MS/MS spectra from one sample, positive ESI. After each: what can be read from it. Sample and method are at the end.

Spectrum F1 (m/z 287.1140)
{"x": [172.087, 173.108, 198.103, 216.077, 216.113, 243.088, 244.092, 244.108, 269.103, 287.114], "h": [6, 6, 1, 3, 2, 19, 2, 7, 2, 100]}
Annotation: Tentatively 10-(2-hydroxyethyl)-7,8-dimethylbenzo[g]pteridine-2,4-dione, Cc1cc2nc3c(=O)[nH]c(=O)nc-3n(CCO)c2cc1C or a related isomer (C14H14N4O3, [M+H]+). tR 1.3 min.
Ranked candidates for C14H14N4O3 [M+H]+: 10-(2-hydroxyethyl)-7,8-dimethylbenzo[g]pteridine-2,4-dione, Cc1cc2nc3c(=O)[nH]c(=O)nc-3n(CCO)c2cc1C, p=0.43 | not listed, p=0.57
Peak assignments: 172.087 = C10H10N3+ | 173.108 = C11H13N2+ | 198.103 = C12H12N3+ loss of C2H3NO3 | 216.077 = C11H10N3O2+ loss of C3H5NO | 216.113 = C12H14N3O+ loss of C2HNO2 | 243.088 = C12H11N4O2+ loss of C2H4O | 244.108 = C13H14N3O2+ loss of HNCO | 269.103 = C14H13N4O2+ loss of H2O | 287.114 = C14H15N4O3+ precursor

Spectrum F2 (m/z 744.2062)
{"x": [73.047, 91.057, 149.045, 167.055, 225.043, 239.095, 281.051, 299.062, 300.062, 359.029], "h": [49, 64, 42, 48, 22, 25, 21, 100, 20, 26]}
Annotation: Low-mass fragments fit 149.045 C5H9O5+. No confident formula. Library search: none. tR 7.9 min.

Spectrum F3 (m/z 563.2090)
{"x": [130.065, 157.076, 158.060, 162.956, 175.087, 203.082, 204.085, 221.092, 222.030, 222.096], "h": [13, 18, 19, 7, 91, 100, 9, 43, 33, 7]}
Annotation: Low-mass fragments fit 157.076 C10H9N2+, 130.065 C9H8N+. No confident formula. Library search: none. tR 0.4 min.

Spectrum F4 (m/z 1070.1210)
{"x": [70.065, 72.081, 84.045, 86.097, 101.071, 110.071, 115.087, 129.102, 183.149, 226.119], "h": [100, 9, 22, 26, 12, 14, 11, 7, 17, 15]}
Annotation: Low-mass fragments fit 129.102 C6H13N2O+, 115.087 C5H11N2O+, 110.071 C5H8N3+, 101.071 C4H9N2O+, 86.097 C5H12N+, 84.045 C4H6NO+, 72.081 C4H10N+, 70.065 C4H8N+. No confident formula. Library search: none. tR 3.7 min.

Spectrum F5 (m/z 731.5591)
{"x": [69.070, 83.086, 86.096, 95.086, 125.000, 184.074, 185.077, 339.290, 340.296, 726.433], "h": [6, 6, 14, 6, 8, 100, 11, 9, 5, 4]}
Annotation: Low-mass fragments fit 95.086 C7H11+, 86.096 C5H12N+, 83.086 C6H11+, 69.070 C5H9+. No confident formula. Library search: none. tR 6.6 min.

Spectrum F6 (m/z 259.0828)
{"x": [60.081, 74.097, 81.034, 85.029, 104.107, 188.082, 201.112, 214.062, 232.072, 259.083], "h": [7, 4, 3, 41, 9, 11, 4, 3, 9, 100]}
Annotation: Neutral losses: HCN to 232.072. Tentative formulas, best first: C12H11N4O3+ (score 0.62, explains 65%). Top candidate: [M+H]+ of C12H10N4O3. Under C12H11N4O3+: fragment formulas: 232.072 C11H10N3O3+, 214.062 C11H8N3O2+, 188.082 C10H10N3O+, 85.029 C4H5O2+, 81.034 C5H5O+. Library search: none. tR 2.1 min.

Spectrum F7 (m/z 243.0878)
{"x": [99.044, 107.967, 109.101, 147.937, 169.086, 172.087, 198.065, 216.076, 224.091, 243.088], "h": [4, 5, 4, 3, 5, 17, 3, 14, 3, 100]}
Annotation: Likely lumichrome, Cc1cc2nc3[nH]c(=O)[nH]c(=O)c3nc2cc1C or a close isomer (C12H10N4O2, [M+H]+). Likely class: Pteridines and derivatives. tR 2.8 min.
Ranked candidates for C12H10N4O2 [M+H]+: lumichrome, Cc1cc2nc3[nH]c(=O)[nH]c(=O)c3nc2cc1C, p=0.33 | 9,10-dimethylbenzo[g]pteridine-2,4-dione, Cc1cccc2nc3c(=O)[nH]c(=O)nc-3n(C)c12, p=0.08 | not listed, p=0.59
Peak assignments: 99.044 = C5H7O2+ | 172.087 = C10H10N3+ loss of C2HNO2 | 198.065 = C11H8N3O+ loss of CH3NO | 216.076 = C11H10N3O2+ loss of HCN | 243.088 = C12H11N4O2+ precursor

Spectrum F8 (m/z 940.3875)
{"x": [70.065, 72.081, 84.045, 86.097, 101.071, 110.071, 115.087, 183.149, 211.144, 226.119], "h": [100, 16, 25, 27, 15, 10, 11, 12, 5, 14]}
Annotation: Low-mass fragments fit 115.087 C5H11N2O+, 110.071 C5H8N3+, 101.071 C4H9N2O+, 86.097 C5H12N+, 84.045 C4H6NO+, 72.081 C4H10N+, 70.065 C4H8N+. No confident formula. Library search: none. tR 3.7 min.

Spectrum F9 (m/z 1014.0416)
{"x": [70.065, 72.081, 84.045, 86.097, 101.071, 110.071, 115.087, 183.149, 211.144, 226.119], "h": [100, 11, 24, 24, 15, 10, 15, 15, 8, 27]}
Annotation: Low-mass fragments fit 115.087 C5H11N2O+, 110.071 C5H8N3+, 101.071 C4H9N2O+, 86.097 C5H12N+, 84.045 C4H6NO+, 72.081 C4H10N+, 70.065 C4H8N+. No confident formula. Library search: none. tR 3.7 min.

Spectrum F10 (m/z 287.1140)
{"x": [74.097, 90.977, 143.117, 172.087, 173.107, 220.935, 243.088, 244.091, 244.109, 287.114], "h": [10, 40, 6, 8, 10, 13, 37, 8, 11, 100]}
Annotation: Neutral losses: HNCO to 244.109. Low-mass fragments fit 173.107 C11H13N2+, 172.087 C10H10N3+, 74.097 C4H12N+. No confident formula. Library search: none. tR 2.4 min.

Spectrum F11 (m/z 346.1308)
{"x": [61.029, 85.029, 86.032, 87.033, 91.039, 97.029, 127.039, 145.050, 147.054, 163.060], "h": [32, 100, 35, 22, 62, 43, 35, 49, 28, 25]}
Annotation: Low-mass fragments fit 163.060 C6H11O5+, 145.050 C6H9O4+, 127.039 C6H7O3+, 97.029 C5H5O2+, 91.039 C3H7O3+, 85.029 C4H5O2+, 61.029 C2H5O2+. No confident formula. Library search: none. tR 0.3 min.

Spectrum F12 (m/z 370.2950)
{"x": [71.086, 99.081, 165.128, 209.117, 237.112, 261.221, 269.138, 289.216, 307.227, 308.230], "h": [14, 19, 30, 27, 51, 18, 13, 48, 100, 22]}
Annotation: Best ion formula, uncertain: C21H40NO4+. A better scan would help confirm this. tR 5.1 min.
Peak assignments: 71.086 = C5H11+ | 99.081 = C6H11O+ | 165.128 = C11H17O+ | 261.221 = C18H29O+ | 289.216 = C19H29O2+ loss of C2H11NO2 | 307.227 = C19H31O3+ loss of C2H9NO

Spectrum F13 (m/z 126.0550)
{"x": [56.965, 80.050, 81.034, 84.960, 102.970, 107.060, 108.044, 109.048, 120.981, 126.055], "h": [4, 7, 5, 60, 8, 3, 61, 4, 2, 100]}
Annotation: Likely formula C6H7NO2 ([M+H]+, ion C6H8NO2+). tR 5.6 min.

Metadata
Source: Homo sapiens
Acquired on: Q Exactive
Sample metadata: material: human milk
Repository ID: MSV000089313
